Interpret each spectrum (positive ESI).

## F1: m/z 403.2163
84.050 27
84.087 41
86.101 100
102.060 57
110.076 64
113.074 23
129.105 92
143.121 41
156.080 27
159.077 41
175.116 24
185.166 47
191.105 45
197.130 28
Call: Tentative composition C17H31N4O7+. A better scan would help confirm this. RT = 156 s

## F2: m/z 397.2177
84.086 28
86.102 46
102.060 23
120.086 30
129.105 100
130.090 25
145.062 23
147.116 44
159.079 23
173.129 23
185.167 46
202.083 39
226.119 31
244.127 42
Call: By mass alone: 173.129 C8H17N2O2+. RT = 157 s

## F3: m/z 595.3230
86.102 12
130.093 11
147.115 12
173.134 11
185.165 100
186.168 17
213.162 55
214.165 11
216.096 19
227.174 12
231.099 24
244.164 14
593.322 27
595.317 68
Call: By mass alone: 173.134 C13H17+. RT = 157 s

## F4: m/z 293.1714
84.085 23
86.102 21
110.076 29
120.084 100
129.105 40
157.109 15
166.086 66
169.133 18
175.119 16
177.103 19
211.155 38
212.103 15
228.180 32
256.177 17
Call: By mass alone: 157.109 C6H13N4O+. RT = 157 s

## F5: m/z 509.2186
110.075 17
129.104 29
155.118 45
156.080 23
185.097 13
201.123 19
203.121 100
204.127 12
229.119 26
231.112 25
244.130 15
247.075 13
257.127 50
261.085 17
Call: By mass alone: 155.118 C8H15N2O+. RT = 158 s

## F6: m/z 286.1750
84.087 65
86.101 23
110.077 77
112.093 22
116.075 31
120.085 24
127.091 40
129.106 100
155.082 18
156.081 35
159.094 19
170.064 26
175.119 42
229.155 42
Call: By mass alone: 155.082 C7H11N2O2+. RT = 159 s

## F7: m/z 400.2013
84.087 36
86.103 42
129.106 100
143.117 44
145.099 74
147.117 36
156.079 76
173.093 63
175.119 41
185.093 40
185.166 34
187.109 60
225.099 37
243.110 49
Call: By mass alone: 173.093 C7H13N2O3+, 147.117 C11H15+. RT = 159 s

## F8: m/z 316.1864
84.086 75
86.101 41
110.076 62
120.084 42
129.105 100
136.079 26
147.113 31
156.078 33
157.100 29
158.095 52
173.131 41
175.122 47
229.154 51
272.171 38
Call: Tentative composition C14H26N3O5+. A better scan would help confirm this. RT = 159 s

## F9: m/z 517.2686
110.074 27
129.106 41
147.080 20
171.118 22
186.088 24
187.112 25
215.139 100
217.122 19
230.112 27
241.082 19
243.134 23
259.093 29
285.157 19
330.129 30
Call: By mass alone: 171.118 C13H15+. RT = 159 s

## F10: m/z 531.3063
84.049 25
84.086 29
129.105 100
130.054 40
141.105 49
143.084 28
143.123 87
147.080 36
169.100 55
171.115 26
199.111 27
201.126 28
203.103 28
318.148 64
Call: Tentative composition C26H47N2O7S+. This spectrum alone may not be enough to confirm it. RT = 160 s

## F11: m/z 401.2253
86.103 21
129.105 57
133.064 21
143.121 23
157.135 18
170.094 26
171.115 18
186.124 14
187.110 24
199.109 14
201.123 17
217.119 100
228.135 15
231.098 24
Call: Unknown. RT = 161 s

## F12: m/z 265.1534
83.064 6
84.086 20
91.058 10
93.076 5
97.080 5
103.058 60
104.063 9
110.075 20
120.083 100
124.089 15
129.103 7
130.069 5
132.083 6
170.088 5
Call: The ion is C14H21N2O3+. A better scan would help confirm this. Much of the strong signal is not assigned to this ion. RT = 161 s

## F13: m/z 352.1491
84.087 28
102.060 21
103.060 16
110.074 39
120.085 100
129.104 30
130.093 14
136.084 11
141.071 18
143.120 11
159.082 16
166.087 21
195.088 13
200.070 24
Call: The ion is C16H22N3O6+. A better scan would help confirm this. Much of the strong signal is not assigned to this ion. RT = 162 s

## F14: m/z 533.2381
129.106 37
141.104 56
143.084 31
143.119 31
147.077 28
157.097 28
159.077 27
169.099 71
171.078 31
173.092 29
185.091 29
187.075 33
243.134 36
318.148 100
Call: By mass alone: 173.092 C7H13N2O3+, 159.077 C6H11N2O3+, 147.077 C5H11N2O3+, 143.119 C7H15N2O+. RT = 162 s

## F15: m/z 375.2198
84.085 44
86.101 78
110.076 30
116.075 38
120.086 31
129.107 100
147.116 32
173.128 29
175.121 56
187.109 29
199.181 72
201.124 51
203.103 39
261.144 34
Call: No annotation. RT = 162 s

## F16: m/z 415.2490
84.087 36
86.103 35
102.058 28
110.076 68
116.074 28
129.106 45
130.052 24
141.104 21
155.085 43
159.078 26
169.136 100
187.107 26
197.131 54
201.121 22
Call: Unknown. RT = 163 s

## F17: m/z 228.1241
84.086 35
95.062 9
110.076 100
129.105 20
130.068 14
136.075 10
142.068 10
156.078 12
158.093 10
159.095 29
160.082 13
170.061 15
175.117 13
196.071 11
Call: By mass alone: 156.078 C6H10N3O2+. RT = 163 s

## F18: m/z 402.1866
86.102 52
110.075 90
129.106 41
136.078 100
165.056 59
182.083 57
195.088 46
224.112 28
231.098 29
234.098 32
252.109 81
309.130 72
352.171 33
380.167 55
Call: No annotation. RT = 164 s

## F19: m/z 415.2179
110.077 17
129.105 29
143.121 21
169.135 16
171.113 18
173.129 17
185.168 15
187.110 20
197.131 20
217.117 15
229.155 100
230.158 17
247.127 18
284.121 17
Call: By mass alone: 173.129 C8H17N2O2+, 171.113 C8H15N2O2+. RT = 165 s

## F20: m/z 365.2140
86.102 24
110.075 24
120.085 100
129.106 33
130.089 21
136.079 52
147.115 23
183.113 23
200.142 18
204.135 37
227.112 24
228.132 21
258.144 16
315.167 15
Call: No confident match or formula. RT = 165 s

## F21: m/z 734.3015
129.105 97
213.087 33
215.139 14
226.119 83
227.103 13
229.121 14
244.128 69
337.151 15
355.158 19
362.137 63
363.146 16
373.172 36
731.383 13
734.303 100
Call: Main product ions: 227.103 C10H15N2O4+, 226.119 C10H16N3O3+, 215.139 C10H19N2O3+, 213.087 C9H13N2O4+. Ion C29H48N7O13S+, likely [M+H]+ of C29H47N7O13S; structure open. Estimated probability 0.90. RT = 166 s

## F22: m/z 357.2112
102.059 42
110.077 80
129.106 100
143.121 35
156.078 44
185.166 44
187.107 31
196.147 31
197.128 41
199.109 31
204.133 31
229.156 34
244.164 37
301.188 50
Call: No confident match or formula. RT = 166 s

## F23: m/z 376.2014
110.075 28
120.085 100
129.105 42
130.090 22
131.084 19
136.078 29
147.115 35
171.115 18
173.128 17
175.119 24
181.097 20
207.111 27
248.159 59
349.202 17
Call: No annotation. RT = 167 s

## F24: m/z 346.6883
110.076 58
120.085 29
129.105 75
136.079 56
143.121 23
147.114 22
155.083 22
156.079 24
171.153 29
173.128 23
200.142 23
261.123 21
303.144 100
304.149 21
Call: Unassigned. RT = 167 s

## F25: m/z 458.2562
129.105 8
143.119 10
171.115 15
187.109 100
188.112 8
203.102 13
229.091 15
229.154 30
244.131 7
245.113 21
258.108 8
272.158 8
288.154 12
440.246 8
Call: No annotation. RT = 167 s

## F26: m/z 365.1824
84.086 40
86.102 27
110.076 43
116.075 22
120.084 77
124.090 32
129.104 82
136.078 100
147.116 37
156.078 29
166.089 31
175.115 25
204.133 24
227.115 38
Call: By mass alone: 156.078 C6H10N3O2+. RT = 167 s

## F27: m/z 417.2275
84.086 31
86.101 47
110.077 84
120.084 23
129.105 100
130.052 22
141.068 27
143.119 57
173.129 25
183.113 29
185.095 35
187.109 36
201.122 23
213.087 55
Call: By mass alone: 173.129 C8H17N2O2+. RT = 167 s

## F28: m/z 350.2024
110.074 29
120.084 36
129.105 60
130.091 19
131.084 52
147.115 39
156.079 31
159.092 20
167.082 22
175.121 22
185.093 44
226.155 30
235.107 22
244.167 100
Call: By mass alone: 159.092 C10H11N2+. Possible markers: 159.092 (tryptophan immonium). RT = 168 s

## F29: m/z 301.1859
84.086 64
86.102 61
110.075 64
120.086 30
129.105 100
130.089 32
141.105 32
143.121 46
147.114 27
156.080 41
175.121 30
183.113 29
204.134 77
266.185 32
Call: By mass alone: 147.114 C6H15N2O2+. RT = 168 s

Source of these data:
Species: Mus musculus
Mass spectrometer: maXis 4G
This injection: treatment: glycocholic acid gavage; material: duodenum; extract: methanol-water (7:3)
Dataset: Bile acids gavage experiment
Tags: bile acids, mice
